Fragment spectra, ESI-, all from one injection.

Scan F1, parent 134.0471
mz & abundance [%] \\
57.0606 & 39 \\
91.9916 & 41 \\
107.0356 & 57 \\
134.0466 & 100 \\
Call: The ion is C5H4N5-. Elutes at 1041 s. Collision energy 35.

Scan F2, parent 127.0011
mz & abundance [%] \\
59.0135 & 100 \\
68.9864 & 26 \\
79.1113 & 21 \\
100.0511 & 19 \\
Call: Likely formula C3H6O4 ([M+Na-2H]-, ion C3H4NaO4-). This ion alone may not settle the call. Estimated probability 0.87. Elutes at 1041 s. Collision energy 35.
Peak assignments: 59.0135 C2H3O2- (loss of CHNaO2)

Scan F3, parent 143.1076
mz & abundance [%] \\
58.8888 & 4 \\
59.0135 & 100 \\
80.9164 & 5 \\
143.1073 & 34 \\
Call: Likely formula C8H16O2 ([M-H]-, ion C8H15O2-). Estimated probability 0.79. Elutes at 1042 s. Collision energy 35.
Peak assignments: 59.0135 C2H3O2- (loss of C6H12); 143.1073 C8H15O2- (precursor)
Structure candidates for C8H16O2 [M-H]-, most likely first: 15% Hexyl acetate, CCCCCCOC(C)=O; 10% octanoate, CCCCCCCC(=O)O; 75% other

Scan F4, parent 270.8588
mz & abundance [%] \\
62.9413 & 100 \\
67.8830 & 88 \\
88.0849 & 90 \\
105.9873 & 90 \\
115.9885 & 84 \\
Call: Reads as inorganic or metal-containing ion. Estimated probability 0.65. Elutes at 1043 s. Collision energy 35.

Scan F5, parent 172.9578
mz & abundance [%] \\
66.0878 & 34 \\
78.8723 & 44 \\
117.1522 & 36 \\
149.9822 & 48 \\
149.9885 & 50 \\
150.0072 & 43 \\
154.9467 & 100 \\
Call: Likely calcium adduct ion: CaC2H3N3O2S-. Estimated probability 0.60. Elutes at 1043 s. Collision energy 35.

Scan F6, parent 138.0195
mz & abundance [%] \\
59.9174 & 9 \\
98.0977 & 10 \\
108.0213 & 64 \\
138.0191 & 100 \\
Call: Likely formula C6H5NO3 ([M-H]-, ion C6H4NO3-). Elutes at 1044 s. Collision energy 35.

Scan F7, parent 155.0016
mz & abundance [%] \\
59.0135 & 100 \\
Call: Ion formula probably C3H7O5S-. The call may need more than this one scan. Estimated probability 0.84. Elutes at 1044 s. Collision energy 35.
Peak assignments: 59.0135 C2H3O2- (loss of CH4O3S)
Structure candidates for C3H8O5S [M-H]-, most likely first: 45% LLQ, O=S(=O)(O)CC(O)CO; 3% 2,2-dihydroxypropane-1-sulfonic acid, CC(O)(O)CS(=O)(=O)O; 52% other

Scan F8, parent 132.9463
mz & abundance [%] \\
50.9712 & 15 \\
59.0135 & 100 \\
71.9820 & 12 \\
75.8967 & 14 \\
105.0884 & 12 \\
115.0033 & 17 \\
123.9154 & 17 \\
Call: Ion formula probably CH3Cl2O3-. This ion alone may not settle the call. Much of the strong signal is not assigned to this ion. Elutes at 1044 s. Collision energy 35.

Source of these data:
Species: Vibrio cholerae
MS platform: Thermo Fusion Orbitrap
Study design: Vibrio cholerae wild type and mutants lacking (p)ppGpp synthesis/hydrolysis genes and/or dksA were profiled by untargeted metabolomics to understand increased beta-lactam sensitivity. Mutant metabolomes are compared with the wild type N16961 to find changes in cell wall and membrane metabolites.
Strain: N16961 background
Material: bacterial cells
Method: hilic neg
This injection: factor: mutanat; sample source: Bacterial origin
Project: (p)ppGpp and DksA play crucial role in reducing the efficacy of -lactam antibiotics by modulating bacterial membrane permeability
